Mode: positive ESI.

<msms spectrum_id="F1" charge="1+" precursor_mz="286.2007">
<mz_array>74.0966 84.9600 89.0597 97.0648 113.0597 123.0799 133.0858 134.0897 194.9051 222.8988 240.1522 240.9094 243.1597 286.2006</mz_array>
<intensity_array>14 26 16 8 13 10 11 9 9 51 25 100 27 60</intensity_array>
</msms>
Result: Tentative composition C15H28NO4+. This scan alone may not settle the call. Some main peaks are unassigned, so the spectrum may be mixed. Elutes at 162 s.

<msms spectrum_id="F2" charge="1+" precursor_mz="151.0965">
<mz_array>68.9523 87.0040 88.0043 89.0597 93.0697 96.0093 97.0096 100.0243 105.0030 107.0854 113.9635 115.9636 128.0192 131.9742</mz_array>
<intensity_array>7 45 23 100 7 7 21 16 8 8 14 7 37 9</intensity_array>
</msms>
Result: [M+H]+ of C6H14O4, probably Triethylene glycol, OCCOCCOCCO. Some main peaks are unassigned, so the spectrum may be mixed. Elutes at 162 s.

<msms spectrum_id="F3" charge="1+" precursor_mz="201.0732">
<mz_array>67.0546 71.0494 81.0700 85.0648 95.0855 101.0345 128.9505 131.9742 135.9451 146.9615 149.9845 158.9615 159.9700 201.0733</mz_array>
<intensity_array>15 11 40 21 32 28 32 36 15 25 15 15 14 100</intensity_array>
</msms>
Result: Reads as inorganic or metal-containing ion. This scan alone may not settle the call. Elutes at 162 s.

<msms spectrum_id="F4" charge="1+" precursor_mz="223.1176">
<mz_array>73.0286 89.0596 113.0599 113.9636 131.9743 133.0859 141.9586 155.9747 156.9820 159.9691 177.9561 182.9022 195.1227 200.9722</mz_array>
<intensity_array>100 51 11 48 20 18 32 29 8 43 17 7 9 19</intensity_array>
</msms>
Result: Tentatively 2-[2-[2-(2-hydroxyethoxy)ethoxy]ethoxy]ethyl formate, O=COCCOCCOCCOCCO (C9H18O6, [M+H]+). Elutes at 163 s.

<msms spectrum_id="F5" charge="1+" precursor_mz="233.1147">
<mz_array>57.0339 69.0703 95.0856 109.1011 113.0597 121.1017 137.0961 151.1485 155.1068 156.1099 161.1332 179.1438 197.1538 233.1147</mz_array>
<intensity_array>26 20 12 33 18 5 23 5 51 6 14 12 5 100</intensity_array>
<assignment>"C3H5O+ (C9H13NaO2 lost)" "C5H9+ (C7H9NaO3 lost)" "C7H11+ (C5H7NaO3 lost)" "C8H13+ (C4H5NaO3 lost)" "C6H9O2+ (C6H9NaO lost)" "C9H13+ (C3H5NaO3 lost)" "C9H13O+ (C3H5NaO2 lost)" "" "C9H15O2+ (C3H3NaO lost)" "" "" "" "" "C12H18NaO3+ (precursor)"</assignment>
</msms>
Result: Ion C12H18NaO3+, likely [M+Na]+ of C12H18O3; structure open. Elutes at 163 s.

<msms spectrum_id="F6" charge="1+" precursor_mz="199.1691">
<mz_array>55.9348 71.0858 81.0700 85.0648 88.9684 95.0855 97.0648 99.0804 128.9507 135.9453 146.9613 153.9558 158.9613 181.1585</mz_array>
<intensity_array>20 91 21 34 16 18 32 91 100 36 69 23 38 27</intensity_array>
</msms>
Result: The ion is C12H23O2+. Some main peaks are unassigned, so the spectrum may be mixed. Elutes at 164 s.

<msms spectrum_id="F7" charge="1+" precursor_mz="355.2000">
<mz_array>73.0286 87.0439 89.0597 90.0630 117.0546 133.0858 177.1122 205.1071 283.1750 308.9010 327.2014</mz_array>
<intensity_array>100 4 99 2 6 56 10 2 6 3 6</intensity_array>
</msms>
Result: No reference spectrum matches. No formula scored well. By mass alone: 117.0546 C5H9O3+, 89.0597 C4H9O2+, 73.0286 C3H5O2+. Often a marker: 89.0597 (polyethylene glycol unit); isomers are possible. Elutes at 164 s.

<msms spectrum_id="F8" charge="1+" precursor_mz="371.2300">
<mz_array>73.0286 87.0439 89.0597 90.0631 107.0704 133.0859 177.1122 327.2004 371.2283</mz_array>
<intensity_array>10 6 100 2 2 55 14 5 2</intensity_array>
<assignment>"C3H5O2+" "C4H7O2+" "C4H9O2+" "" "" "" "C8H17O4+ (C8H18O5 lost)" "C14H31O8+ (C2H4O lost)" "C16H35O9+ (precursor)"</assignment>
</msms>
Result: [M+H]+ of C16H34O9; probably Octaethylene glycol, OCCOCCOCCOCCOCCOCCOCCOCCO or a near isomer. Elutes at 165 s.
Ranked candidates for C16H34O9 [M+H]+: Octaethylene glycol, OCCOCCOCCOCCOCCOCCOCCOCCO: 46%; something else: 54%

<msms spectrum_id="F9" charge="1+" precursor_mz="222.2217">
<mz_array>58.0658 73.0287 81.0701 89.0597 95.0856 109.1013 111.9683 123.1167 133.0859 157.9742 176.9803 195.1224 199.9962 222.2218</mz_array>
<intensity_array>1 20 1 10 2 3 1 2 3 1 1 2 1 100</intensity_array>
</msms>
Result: Tentative composition C15H28N+. This scan alone may not settle the call. Elutes at 166 s.

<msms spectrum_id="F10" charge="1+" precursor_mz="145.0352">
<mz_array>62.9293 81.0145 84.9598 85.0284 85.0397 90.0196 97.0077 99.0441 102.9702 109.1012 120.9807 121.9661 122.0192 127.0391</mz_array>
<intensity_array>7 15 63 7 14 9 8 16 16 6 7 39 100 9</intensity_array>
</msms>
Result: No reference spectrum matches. No formula scored well. By mass alone: 99.0441 C5H7O2+, 85.0284 C4H5O2+. Elutes at 167 s.

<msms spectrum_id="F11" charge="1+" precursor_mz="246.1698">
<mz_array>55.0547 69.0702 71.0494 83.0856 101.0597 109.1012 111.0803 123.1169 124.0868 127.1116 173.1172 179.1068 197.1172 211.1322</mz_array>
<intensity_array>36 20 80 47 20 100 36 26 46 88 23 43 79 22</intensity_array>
<assignment>"C4H7+ (C8H17NO4 lost)" "C5H9+ (C7H15NO4 lost)" "C4H7O+ (C8H17NO3 lost)" "C6H11+ (C6H13NO4 lost)" "C5H9O2+ (C7H15NO2 lost)" "C8H13+ (C4H11NO4 lost)" "C7H11O+ (C5H13NO3 lost)" "C9H15+ (C3H9NO4 lost)" "" "C8H15O+ (C4H9NO3 lost)" "C9H17O3+ (C3H7NO lost)" "C11H15O2+ (CH9NO2 lost)" "C11H17O3+ (CH7NO lost)" "C12H19O3+ (H2O + NH3 lost)"</assignment>
</msms>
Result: Ion C12H24NO4+, likely [M+NH4]+ of C12H20O4; structure open. Elutes at 168 s.

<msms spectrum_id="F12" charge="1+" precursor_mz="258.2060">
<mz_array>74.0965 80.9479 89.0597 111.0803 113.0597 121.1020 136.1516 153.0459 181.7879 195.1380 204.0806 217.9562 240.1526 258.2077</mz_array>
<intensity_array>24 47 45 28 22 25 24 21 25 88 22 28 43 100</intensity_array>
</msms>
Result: The ion is C14H28NO3+. This scan alone may not settle the call. Elutes at 169 s.

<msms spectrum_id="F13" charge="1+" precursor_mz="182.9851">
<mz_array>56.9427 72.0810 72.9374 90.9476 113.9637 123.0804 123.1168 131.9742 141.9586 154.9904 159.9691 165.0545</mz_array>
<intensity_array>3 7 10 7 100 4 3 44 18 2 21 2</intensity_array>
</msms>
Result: Reads as inorganic or metal-containing ion. Elutes at 169 s.

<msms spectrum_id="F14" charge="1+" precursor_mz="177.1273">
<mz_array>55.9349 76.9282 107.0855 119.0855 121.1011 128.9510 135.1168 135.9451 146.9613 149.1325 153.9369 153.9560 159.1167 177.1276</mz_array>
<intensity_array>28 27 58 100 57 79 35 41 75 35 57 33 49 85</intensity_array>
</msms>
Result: Tentative composition C12H17O+. Elutes at 170 s.

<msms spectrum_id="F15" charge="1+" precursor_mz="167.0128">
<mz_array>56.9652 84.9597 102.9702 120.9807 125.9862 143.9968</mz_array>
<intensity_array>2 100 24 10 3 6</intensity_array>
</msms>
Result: Reads as inorganic or metal-containing ion. Elutes at 170 s.

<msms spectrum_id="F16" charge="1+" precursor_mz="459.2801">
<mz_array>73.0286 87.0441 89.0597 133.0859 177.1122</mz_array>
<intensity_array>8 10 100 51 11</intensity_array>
<assignment>"C3H5O2+" "C4H7O2+" "C4H9O2+" "" "C8H17O4+"</assignment>
</msms>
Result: Tentatively decaethylene glycol, OCCOCCOCCOCCOCCOCCOCCOCCOCCOCCO (C20H42O11, [M+H]+). Elutes at 171 s.
Ranked candidates for C20H42O11 [M+H]+: decaethylene glycol, OCCOCCOCCOCCOCCOCCOCCOCCOCCOCCO: 67%; something else: 33%

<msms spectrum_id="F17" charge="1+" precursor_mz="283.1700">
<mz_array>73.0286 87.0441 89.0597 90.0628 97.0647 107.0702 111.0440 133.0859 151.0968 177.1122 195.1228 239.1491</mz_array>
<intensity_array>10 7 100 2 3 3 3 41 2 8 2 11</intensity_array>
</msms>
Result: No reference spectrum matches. No formula scored well. By mass alone: 89.0597 C4H9O2+, 87.0441 C4H7O2+, 73.0286 C3H5O2+. Often a marker: 89.0597 (polyethylene glycol unit); isomers are possible. Elutes at 171 s.

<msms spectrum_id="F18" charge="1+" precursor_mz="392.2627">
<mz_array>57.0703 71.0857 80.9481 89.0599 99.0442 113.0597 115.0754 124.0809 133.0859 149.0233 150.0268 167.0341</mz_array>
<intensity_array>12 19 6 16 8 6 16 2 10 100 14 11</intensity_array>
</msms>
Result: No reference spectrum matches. No formula scored well. By mass alone: 115.0754 C6H11O2+, 113.0597 C6H9O2+, 99.0442 C5H7O2+, 89.0599 C4H9O2+, 71.0857 C5H11+, 57.0703 C4H9+. Often a marker: 89.0599 (polyethylene glycol unit); isomers are possible. Elutes at 171 s.

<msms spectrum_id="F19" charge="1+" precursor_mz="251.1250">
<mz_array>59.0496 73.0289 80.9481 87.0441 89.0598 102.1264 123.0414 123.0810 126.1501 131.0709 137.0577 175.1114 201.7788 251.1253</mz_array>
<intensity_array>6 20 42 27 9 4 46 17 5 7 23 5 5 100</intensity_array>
<assignment>"C3H7O+ (C9H13NaO3 lost)" "C3H5O2+ (C9H15NaO2 lost)" "" "C4H7O2+ (C8H13NaO2 lost)" "C4H9O2+ (C8H11NaO2 lost)" "" "C5H8NaO2+ (C7H12O2 lost)" "C8H11O+ (C4H9NaO3 lost)" "" "C6H11O3+ (C6H9NaO lost)" "C6H10NaO2+ (C6H10O2 lost)" "C12H15O+ (H5NaO3 lost)" "" "C12H20NaO4+ (precursor)"</assignment>
</msms>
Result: Tentative composition C12H20NaO4+. Elutes at 172 s.

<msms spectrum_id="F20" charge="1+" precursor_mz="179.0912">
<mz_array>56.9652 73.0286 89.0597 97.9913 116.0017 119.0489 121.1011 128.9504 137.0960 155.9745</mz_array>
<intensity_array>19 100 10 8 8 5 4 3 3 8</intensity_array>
<assignment>"" "C3H5O2+ (C4H10O3 lost)" "C4H9O2+ (C3H6O3 lost)" "" "" "" "" "" "" ""</assignment>
</msms>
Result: Tentative composition C7H15O5+. Elutes at 173 s.
Ranked candidates for C7H14O5 [M+H]+: 2-[2-(2-hydroxyethoxy)ethoxy]ethyl formate, O=COCCOCCOCCO: 40%; something else: 60%

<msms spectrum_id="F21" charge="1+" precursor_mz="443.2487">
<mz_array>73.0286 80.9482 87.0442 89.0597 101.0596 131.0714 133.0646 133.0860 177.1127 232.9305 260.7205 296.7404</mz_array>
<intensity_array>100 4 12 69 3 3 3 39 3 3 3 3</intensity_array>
<assignment>"C3H5O2+" "" "C4H7O2+" "C4H9O2+" "" "" "" "" "" "" "" ""</assignment>
</msms>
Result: Ion C19H39O11+, likely [M+H]+ of C19H38O11; structure open. Elutes at 173 s.
Ranked candidates for C19H38O11 [M+H]+: O=COCCOCCOCCOCCOCCOCCOCCOCCOCCO (in silico): 17%; O=C(O)CCOCCOCCOCCOCCOCCOCCOCCOCCO: 5%; something else: 78%

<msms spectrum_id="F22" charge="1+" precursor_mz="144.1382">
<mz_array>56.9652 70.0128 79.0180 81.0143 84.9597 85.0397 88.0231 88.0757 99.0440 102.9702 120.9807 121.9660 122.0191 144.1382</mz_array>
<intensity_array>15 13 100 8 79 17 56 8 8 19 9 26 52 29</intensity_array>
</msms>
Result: Tentative composition C8H18NO+. Some main peaks are unassigned, so the spectrum may be mixed. Elutes at 173 s.

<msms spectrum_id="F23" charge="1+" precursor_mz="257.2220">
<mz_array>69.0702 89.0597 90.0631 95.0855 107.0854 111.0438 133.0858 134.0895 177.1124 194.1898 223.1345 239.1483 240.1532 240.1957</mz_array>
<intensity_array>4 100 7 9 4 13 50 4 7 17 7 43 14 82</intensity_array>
<assignment>"C5H9+ (C9H20N2O2 lost)" "" "" "C7H11+ (C7H18N2O2 lost)" "C8H11+ (C6H18N2O2 lost)" "C6H7O2+ (C8H22N2 lost)" "" "" "" "C13H24N+ (CH5NO2 lost)" "" "" "" "C14H26NO2+ (NH3 lost)"</assignment>
</msms>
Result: Tentative composition C14H29N2O2+. Elutes at 173 s.

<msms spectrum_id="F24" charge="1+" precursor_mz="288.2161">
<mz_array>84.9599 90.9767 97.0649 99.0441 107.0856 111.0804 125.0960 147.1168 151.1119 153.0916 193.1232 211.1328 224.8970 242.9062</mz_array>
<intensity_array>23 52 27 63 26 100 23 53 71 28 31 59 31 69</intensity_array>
<assignment>"" "" "C6H9O+ (C9H21NO3 lost)" "C5H7O2+ (C10H23NO2 lost)" "C8H11+ (C7H19NO4 lost)" "C7H11O+ (C8H19NO3 lost)" "C8H13O+ (C7H17NO3 lost)" "C11H15+ (C4H15NO4 lost)" "C10H15O+ (C5H15NO3 lost)" "C9H13O2+ (C6H17NO2 lost)" "C12H17O2+ (C3H13NO2 lost)" "C12H19O3+ (C3H11NO lost)" "" ""</assignment>
</msms>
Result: Ion C15H30NO4+, likely [M+NH4]+ of C15H26O4; structure open. Elutes at 174 s.

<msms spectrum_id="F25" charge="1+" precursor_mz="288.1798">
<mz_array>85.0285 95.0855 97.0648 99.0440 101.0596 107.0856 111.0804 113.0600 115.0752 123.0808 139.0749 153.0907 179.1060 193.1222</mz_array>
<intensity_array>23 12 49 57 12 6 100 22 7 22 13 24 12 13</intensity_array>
<assignment>"C4H5O2+" "C7H11+ (C7H15NO5 lost)" "C6H9O+ (C8H17NO4 lost)" "C5H7O2+ (C9H19NO3 lost)" "C5H9O2+ (C9H17NO3 lost)" "C8H11+ (C6H15NO5 lost)" "C7H11O+ (C7H15NO4 lost)" "C6H9O2+ (C8H17NO3 lost)" "C6H11O2+ (C8H15NO3 lost)" "C8H11O+ (C6H15NO4 lost)" "C8H11O2+ (C6H15NO3 lost)" "C9H13O2+ (C5H13NO3 lost)" "C11H15O2+ (C3H11NO3 lost)" "C12H17O2+ (C2H9NO3 lost)"</assignment>
</msms>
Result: Ion C14H26NO5+, likely [M+NH4]+ of C14H22O5; structure open. Elutes at 175 s.

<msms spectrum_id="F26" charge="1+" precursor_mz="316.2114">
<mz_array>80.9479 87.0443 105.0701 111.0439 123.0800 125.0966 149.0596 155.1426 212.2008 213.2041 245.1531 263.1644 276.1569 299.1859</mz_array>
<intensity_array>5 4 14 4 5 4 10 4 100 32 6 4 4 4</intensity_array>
<assignment>"" "C4H7O2+" "C8H9+" "" "C8H11O+ (C8H19NO4 lost)" "" "C9H9O2+ (C7H21NO3 lost)" "C10H19O+ (C6H11NO4 lost)" "C13H26NO+ (C3H4O4 lost)" "" "C16H21O2+ (H9NO3 lost)" "" "" ""</assignment>
</msms>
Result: Tentative composition C16H30NO5+. This scan alone may not settle the call. Elutes at 176 s.

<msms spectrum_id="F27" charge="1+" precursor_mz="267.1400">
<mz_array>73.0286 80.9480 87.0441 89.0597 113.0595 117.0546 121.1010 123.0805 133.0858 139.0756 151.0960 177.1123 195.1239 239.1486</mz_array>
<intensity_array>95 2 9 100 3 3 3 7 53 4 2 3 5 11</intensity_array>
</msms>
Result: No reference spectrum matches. No formula scored well. By mass alone: 123.0805 C8H11O+, 89.0597 C4H9O2+, 87.0441 C4H7O2+, 73.0286 C3H5O2+. Often a marker: 89.0597 (polyethylene glycol unit); isomers are possible. Elutes at 178 s.

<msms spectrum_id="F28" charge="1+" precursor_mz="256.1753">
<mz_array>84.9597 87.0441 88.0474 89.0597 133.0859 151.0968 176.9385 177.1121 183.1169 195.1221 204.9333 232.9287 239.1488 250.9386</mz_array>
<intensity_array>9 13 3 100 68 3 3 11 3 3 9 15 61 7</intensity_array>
<assignment>"" "C4H7O2+ (C6H19NO4 lost)" "" "C4H9O2+ from *CCOCCO" "" "" "" "C8H17O4+ from *CCOCCOCCOCCO" "" "" "" "" "C10H23O6+ (NH3 lost)" ""</assignment>
</msms>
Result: [M+NH4]+ of C10H22O6, probably pentaethylene glycol, OCCOCCOCCOCCOCCO. Elutes at 178 s.
Ranked candidates for C10H22O6 [M+NH4]+: pentaethylene glycol, OCCOCCOCCOCCOCCO: 89%; something else: 11%

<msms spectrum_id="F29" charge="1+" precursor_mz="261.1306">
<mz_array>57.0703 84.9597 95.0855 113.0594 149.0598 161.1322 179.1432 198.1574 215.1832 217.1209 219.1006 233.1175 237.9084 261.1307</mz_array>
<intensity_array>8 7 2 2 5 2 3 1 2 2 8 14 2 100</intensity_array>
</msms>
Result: The ion is C10H22NaO6+. This ion alone may not settle the call. Elutes at 180 s.

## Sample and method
Source given for the study: environmental samples
MS platform: Q Exactive
Preparation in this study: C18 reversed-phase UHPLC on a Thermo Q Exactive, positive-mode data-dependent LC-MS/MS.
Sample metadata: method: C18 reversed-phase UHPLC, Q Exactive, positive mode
Study: EMP 500 Metabolomics
Keywords: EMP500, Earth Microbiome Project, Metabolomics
